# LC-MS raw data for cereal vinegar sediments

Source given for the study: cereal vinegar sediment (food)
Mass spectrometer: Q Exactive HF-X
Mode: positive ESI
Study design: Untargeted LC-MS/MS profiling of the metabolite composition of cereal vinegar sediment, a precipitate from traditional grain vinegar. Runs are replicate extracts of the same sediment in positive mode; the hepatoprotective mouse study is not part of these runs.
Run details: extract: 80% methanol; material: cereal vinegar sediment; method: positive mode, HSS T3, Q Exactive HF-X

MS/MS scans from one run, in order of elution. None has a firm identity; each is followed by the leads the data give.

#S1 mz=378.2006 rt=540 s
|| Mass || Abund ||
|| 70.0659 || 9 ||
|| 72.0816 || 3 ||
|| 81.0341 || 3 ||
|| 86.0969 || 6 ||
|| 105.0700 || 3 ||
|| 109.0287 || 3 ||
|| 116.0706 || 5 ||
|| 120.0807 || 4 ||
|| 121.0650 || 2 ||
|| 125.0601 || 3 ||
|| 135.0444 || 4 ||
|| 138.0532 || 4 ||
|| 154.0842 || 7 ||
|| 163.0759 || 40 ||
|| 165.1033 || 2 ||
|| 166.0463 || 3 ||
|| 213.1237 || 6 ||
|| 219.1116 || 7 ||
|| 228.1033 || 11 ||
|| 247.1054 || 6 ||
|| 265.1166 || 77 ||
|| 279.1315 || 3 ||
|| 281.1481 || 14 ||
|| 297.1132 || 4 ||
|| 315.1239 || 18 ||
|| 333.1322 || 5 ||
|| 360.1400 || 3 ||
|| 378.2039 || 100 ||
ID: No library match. No confident formula. Low-mass fragments fit 120.0807 C8H10N+, 116.0706 C5H10NO2+, 86.0969 C5H12N+, 70.0659 C4H8N+.

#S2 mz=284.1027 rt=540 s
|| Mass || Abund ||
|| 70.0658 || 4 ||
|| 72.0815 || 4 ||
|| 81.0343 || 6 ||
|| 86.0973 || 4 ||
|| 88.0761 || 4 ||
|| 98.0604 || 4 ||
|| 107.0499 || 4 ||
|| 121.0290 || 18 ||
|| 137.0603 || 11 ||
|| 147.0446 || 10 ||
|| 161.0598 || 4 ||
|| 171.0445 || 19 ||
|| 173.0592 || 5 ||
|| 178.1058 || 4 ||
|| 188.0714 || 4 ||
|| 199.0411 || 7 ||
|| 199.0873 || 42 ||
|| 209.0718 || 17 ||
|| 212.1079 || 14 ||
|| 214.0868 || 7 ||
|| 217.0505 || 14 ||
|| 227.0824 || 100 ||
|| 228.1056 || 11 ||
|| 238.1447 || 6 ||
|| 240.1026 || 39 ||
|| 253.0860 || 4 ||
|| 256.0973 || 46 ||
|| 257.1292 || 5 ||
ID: Likely formula C15H13N3O3 ([M+H]+, ion C15H14N3O3+). Confidence 0.80.
Peaks: 227.0824: C13H11N2O2+ (C2H3NO lost) | 214.0868: C13H12NO2+ (C2H2N2O lost) | 212.1079: C14H14NO+ (CN2O2 lost) | 209.0718: C13H9N2O+ (C2H5NO2 lost) | 199.0873: C12H11N2O+ (C3H3NO2 lost) | 171.0445: C11H7O2+ | 147.0446: C9H7O2+ | 137.0603: C8H9O2+ | 121.0290: C7H5O2+ | 107.0499: C7H7O+ | 81.0343: C5H5O+
Ranked candidates for C15H13N3O3 [M+H]+: 0.20 Cn1c(=O)c2ccc(-c3ccccc3O)nc2n(C)c1=O | 0.07 Cn1c(O)c(C=C2C=Nc3ccccc32)c(=O)n(C)c1=O | 0.73 none of these

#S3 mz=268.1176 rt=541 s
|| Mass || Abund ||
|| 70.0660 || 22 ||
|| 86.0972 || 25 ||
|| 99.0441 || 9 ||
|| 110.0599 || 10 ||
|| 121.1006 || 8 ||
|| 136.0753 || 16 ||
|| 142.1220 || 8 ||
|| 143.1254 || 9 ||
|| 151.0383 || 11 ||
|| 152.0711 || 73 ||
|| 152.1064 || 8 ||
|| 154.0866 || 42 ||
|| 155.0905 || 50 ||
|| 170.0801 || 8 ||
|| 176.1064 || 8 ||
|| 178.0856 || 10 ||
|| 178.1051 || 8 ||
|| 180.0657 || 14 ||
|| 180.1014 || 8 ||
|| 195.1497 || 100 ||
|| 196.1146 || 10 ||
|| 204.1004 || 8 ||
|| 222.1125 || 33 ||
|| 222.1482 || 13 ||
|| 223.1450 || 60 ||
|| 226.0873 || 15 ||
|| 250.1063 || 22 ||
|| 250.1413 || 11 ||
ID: Likely formula C13H17NO5 ([M+H]+, ion C13H18NO5+).

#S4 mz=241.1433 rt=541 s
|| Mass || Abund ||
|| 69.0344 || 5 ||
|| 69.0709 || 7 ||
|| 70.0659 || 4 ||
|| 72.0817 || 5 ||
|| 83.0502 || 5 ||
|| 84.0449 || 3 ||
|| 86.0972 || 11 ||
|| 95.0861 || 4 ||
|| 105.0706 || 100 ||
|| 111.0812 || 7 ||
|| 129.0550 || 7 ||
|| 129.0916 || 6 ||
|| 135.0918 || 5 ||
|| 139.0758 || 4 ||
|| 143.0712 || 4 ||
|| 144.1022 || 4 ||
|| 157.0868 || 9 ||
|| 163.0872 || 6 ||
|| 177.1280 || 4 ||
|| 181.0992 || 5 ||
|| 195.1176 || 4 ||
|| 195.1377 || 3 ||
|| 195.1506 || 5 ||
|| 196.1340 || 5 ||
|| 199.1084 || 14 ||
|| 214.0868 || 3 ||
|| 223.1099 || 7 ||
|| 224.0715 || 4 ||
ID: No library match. No confident formula. Low-mass fragments fit 157.0868 C8H13O3+, 129.0916 C7H13O2+, 129.0550 C6H9O3+, 111.0812 C7H11O+, 105.0706 C8H9+, 86.0972 C5H12N+, 69.0344 C4H5O+.

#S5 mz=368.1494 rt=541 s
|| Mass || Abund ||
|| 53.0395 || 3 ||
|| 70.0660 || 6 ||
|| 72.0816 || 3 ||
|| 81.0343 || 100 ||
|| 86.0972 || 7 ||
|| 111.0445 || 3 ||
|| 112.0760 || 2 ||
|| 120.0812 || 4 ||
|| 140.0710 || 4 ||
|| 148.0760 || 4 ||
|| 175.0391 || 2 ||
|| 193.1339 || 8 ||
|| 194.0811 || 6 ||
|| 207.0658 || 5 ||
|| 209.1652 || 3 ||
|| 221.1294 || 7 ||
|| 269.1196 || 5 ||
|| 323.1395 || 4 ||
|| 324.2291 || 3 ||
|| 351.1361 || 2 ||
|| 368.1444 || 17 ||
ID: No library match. No confident formula. Low-mass fragments fit 86.0972 C5H12N+, 81.0343 C5H5O+, 70.0660 C4H8N+.

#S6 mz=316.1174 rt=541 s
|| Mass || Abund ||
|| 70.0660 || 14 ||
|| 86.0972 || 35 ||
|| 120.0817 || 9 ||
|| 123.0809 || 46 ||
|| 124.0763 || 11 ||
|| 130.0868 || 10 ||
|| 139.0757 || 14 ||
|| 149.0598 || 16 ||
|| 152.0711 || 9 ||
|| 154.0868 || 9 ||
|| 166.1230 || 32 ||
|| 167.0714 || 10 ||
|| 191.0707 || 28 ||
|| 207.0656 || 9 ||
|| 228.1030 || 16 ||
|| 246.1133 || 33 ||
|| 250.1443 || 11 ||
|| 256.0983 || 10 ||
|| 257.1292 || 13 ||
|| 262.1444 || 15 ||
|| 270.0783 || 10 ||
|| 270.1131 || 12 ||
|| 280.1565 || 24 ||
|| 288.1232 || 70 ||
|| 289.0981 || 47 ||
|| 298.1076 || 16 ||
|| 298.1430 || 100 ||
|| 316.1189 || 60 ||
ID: Likely formula C17H17NO5 ([M+H]+, ion C17H18NO5+).

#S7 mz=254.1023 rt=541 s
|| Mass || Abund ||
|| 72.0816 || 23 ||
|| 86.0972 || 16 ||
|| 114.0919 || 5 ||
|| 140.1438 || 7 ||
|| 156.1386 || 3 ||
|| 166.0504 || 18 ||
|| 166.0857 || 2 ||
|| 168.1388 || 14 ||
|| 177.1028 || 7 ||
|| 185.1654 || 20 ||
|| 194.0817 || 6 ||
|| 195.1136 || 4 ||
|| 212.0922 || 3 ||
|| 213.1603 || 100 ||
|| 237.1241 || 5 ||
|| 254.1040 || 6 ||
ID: Ion formula probably C12H16NO5+. A better scan would help confirm this. Much of the strong signal is not assigned to this ion.

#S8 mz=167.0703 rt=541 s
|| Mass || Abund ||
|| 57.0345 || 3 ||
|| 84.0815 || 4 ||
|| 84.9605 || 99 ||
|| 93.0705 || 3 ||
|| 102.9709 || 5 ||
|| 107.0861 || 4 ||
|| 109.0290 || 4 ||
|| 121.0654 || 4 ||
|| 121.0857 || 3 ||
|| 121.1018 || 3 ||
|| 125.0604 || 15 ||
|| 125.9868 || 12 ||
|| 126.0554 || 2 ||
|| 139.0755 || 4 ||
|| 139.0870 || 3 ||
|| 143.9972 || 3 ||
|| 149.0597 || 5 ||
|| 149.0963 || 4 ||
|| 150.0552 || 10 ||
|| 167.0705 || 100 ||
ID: Likely formula C9H10O3 ([M+H]+, ion C9H11O3+). Much of the strong signal is not assigned to this ion.

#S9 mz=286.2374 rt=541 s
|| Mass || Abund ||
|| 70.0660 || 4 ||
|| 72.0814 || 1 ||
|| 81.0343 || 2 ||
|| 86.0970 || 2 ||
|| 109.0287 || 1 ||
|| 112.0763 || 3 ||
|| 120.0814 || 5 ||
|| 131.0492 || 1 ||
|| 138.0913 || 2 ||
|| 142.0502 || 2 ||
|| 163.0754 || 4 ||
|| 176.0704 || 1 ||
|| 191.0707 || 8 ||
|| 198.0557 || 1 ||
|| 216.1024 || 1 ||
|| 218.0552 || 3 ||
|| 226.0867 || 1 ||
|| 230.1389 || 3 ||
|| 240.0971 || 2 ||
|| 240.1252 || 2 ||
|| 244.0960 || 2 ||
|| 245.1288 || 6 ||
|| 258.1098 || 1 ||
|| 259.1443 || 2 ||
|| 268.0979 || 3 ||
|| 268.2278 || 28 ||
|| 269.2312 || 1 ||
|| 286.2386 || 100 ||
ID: Ion formula probably C16H32NO3+. The call may need more than this one scan. Confidence 0.63.
Peaks: 286.2386: C16H32NO3+ precursor | 268.2278: C16H30NO2+ (H2O lost) | 138.0913: C8H12NO+ | 120.0814: C8H10N+ | 112.0763: C6H10NO+ | 109.0287: C6H5O2+ | 86.0970: C5H12N+ | 81.0343: C5H5O+ | 72.0814: C4H10N+ | 70.0660: C4H8N+
Ranked candidates for C16H31NO3 [M+H]+: 0.22 Leu-C10:0, CCCCCCCCCC(=O)NC(CC(C)C)C(=O)O | 0.78 none of these

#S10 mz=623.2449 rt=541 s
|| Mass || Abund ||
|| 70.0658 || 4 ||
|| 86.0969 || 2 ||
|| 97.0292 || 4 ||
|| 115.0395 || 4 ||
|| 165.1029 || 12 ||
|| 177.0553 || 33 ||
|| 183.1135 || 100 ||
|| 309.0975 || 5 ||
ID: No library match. Tentative formulas, best first: C29H39N2O13+ (score 0.15, explains 97%). Low-mass fragments fit 165.1029 C9H13N2O+.

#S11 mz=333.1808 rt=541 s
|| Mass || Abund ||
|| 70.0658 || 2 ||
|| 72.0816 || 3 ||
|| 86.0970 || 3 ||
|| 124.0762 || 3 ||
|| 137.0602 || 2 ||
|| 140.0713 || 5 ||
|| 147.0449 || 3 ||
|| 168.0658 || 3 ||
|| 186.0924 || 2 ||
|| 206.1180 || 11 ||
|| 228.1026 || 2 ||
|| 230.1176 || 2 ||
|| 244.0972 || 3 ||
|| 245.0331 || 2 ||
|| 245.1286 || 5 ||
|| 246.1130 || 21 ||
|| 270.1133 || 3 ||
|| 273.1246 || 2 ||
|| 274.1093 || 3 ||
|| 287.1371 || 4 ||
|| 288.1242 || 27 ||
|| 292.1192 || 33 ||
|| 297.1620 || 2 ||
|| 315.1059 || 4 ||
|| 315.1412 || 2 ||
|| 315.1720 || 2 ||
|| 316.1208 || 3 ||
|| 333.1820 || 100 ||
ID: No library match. No confident formula. Losses from the precursor: C2H7N to 288.1242. Low-mass fragments fit 140.0713 C7H10NO2+, 124.0762 C7H10NO+, 86.0970 C5H12N+, 72.0816 C4H10N+, 70.0658 C4H8N+.

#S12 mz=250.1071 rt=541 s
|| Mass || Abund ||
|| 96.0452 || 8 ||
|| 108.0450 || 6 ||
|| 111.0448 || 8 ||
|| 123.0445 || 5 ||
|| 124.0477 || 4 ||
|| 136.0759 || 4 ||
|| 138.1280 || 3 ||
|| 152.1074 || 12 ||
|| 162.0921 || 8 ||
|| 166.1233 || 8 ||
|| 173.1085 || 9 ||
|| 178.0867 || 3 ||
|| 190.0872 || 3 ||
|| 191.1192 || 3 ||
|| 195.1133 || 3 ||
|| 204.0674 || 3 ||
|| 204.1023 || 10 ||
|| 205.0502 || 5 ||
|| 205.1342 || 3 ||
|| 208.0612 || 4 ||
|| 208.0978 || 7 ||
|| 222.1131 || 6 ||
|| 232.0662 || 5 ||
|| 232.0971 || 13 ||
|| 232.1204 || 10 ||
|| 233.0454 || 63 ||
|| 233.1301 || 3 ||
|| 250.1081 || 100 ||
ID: Ion formula probably C13H16NO4+. Confidence 0.72.
Peaks: 250.1081: C13H16NO4+ precursor | 232.0971: C13H14NO3+ (H2O lost) | 222.1131: C12H16NO3+ (CO lost) | 208.0978: C11H14NO3+ (C2H2O lost) | 208.0612: C10H10NO4+ (C3H6 lost) | 205.0502: C11H9O4+ (C2H7N lost) | 204.1023: C12H14NO2+ (CH2O2 lost) | 204.0674: C11H10NO3+ (C2H6O lost) | 190.0872: C11H12NO2+ (C2H4O2 lost) | 178.0867: C10H12NO2+ (C3H4O2 lost) | 166.1233: C10H16NO+ (C3O3 lost) | 162.0921: C10H12NO+ (C3H4O3 lost) | 152.1074: C9H14NO+ (C4H2O3 lost) | 136.0759: C8H10NO+ | 123.0445: C7H7O2+ | 111.0448: C6H7O2+ | 108.0450: C6H6NO+ | 96.0452: C5H6NO+

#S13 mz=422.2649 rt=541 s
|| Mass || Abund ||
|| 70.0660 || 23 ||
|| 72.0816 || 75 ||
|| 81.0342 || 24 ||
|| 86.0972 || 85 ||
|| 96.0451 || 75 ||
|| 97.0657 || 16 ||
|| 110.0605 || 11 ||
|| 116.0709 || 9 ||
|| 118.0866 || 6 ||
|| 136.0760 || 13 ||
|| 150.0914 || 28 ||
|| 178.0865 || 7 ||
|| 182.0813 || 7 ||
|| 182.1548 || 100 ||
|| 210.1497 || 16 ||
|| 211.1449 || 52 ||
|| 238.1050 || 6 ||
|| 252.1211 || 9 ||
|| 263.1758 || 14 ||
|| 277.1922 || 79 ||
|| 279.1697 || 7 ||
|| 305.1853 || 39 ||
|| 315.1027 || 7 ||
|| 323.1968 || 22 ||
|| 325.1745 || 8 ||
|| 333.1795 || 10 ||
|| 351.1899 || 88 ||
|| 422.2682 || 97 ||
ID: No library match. No confident formula. Low-mass fragments fit 136.0760 C8H10NO+, 118.0866 C5H12NO2+, 116.0709 C5H10NO2+, 110.0605 C6H8NO+, 97.0657 C6H9O+, 96.0451 C5H6NO+, 86.0972 C5H12N+, 81.0342 C5H5O+, 72.0816 C4H10N+, 70.0660 C4H8N+.

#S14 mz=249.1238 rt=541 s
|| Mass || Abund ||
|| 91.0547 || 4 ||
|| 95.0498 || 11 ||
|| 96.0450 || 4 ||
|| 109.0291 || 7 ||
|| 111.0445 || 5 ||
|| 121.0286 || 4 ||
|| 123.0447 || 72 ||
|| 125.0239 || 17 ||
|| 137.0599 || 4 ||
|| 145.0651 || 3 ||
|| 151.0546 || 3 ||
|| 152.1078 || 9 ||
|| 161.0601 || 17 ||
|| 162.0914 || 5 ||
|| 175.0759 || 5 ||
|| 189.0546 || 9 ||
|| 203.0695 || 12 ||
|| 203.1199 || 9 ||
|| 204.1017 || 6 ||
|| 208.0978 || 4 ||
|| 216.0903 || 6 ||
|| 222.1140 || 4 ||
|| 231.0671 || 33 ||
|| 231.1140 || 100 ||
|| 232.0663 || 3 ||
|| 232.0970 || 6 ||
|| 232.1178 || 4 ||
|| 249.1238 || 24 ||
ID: Ion formula probably C13H17N2O3+. Confidence 0.54.
Peaks: 249.1238: C13H17N2O3+ precursor | 232.0970: C13H14NO3+ (NH3 lost) | 231.1140: C13H15N2O2+ (H2O lost) | 189.0546: C11H9O3+ (C2H8N2 lost) | 175.0759: C11H11O2+ (C2H6N2O lost) | 162.0914: C10H12NO+ (C3H5NO2 lost) | 161.0601: C10H9O2+ (C3H8N2O lost) | 152.1078: C9H14NO+ (C4H3NO2 lost) | 125.0239: C6H5O3+ | 123.0447: C7H7O2+ | 111.0445: C6H7O2+ | 109.0291: C6H5O2+ | 95.0498: C6H7O+

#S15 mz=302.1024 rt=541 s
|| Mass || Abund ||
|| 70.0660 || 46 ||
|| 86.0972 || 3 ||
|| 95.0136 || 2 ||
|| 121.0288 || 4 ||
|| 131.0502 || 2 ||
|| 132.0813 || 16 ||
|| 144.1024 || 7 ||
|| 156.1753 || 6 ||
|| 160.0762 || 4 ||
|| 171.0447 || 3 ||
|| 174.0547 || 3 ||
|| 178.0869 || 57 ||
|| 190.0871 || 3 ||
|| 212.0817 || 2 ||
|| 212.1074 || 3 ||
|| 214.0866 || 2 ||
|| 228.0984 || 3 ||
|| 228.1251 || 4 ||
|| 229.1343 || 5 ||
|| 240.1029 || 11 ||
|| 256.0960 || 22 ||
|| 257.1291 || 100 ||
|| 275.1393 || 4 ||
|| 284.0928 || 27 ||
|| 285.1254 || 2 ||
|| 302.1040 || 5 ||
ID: Likely formula C16H15NO5 ([M+H]+, ion C16H16NO5+). Confidence 0.72.
Peaks: 302.1040: C16H16NO5+ precursor | 284.0928: C16H14NO4+ (H2O lost) | 240.1029: C15H14NO2+ (CH2O3 lost) | 178.0869: C10H12NO2+ | 132.0813: C9H10N+ | 70.0660: C4H8N+

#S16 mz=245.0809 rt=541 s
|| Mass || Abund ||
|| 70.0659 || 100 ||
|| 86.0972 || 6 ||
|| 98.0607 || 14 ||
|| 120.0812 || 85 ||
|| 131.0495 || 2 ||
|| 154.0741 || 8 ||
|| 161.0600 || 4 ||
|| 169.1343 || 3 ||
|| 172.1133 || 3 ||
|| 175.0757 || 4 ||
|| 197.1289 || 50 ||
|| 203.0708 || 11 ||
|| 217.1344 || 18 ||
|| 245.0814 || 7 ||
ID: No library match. No confident formula. Losses from the precursor: C2H2O to 203.0708. Low-mass fragments fit 98.0607 C5H8NO+, 86.0972 C5H12N+, 70.0659 C4H8N+.

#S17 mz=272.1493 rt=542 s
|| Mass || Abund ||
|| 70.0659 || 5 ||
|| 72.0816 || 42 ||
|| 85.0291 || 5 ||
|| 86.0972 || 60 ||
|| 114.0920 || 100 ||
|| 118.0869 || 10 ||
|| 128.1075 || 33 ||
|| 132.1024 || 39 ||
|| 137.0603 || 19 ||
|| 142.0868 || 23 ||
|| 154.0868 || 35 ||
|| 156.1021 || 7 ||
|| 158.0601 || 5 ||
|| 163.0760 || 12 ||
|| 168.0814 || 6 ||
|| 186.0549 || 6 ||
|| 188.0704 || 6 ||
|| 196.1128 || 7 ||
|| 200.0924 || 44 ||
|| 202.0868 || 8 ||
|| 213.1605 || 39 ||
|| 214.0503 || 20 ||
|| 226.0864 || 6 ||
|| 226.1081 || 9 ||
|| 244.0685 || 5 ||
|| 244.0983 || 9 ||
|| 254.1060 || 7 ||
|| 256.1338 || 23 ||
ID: Ion formula probably C13H22NO5+. Confidence 0.72.
Peaks: 226.1081: C11H16NO4+ (C2H6O lost) | 202.0868: C12H12NO2+ (CH10O3 lost) | 200.0924: C9H14NO4+ (C4H8O lost) | 168.0814: C12H10N+ | 163.0760: C10H11O2+ | 158.0601: C10H8NO+ | 156.1021: C8H14NO2+ | 154.0868: C8H12NO2+ | 142.0868: C7H12NO2+ | 137.0603: C8H9O2+ | 132.1024: C6H14NO2+ | 128.1075: C7H14NO+ | 118.0869: C5H12NO2+ | 114.0920: C6H12NO+ | 86.0972: C5H12N+ | 85.0291: C4H5O2+ | 72.0816: C4H10N+ | 70.0659: C4H8N+

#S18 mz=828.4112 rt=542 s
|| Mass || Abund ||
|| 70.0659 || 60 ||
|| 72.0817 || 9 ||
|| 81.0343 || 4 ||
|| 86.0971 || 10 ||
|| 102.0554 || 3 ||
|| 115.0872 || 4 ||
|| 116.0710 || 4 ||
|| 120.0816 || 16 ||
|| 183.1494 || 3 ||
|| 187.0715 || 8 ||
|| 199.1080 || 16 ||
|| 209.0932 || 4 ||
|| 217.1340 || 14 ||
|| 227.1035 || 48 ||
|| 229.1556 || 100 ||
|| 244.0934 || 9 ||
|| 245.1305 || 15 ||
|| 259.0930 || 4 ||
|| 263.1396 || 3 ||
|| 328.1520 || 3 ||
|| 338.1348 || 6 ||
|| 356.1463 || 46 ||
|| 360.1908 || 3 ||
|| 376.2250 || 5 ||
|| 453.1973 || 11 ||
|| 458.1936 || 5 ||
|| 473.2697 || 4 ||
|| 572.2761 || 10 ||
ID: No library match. No confident formula. Low-mass fragments fit 120.0816 C8H10N+, 86.0971 C5H12N+, 72.0817 C4H10N+, 70.0659 C4H8N+.

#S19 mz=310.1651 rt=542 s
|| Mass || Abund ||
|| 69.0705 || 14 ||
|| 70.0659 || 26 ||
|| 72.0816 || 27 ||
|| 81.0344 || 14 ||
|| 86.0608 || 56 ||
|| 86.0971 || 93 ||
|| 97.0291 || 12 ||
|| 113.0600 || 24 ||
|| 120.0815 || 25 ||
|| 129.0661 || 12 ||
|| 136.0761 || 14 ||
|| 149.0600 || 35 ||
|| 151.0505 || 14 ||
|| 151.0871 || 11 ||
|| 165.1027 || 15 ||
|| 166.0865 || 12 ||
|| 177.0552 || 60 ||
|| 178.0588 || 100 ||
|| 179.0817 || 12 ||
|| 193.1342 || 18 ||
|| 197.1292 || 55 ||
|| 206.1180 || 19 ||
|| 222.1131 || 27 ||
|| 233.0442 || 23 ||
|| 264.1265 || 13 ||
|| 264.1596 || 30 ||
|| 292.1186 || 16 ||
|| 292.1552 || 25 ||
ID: Ion formula probably C16H24NO5+. Confidence 0.57.
Peaks: 292.1552: C16H22NO4+ (H2O lost) | 222.1131: C12H16NO3+ (C4H8O2 lost) | 206.1180: C12H16NO2+ | 177.0552: C10H9O3+ | 166.0865: C9H12NO2+ | 149.0600: C9H9O2+ | 136.0761: C8H10NO+ | 120.0815: C8H10N+ | 113.0600: C6H9O2+ | 97.0291: C5H5O2+ | 86.0971: C5H12N+ | 86.0608: C4H8NO+ | 81.0344: C5H5O+ | 72.0816: C4H10N+ | 70.0659: C4H8N+ | 69.0705: C5H9+
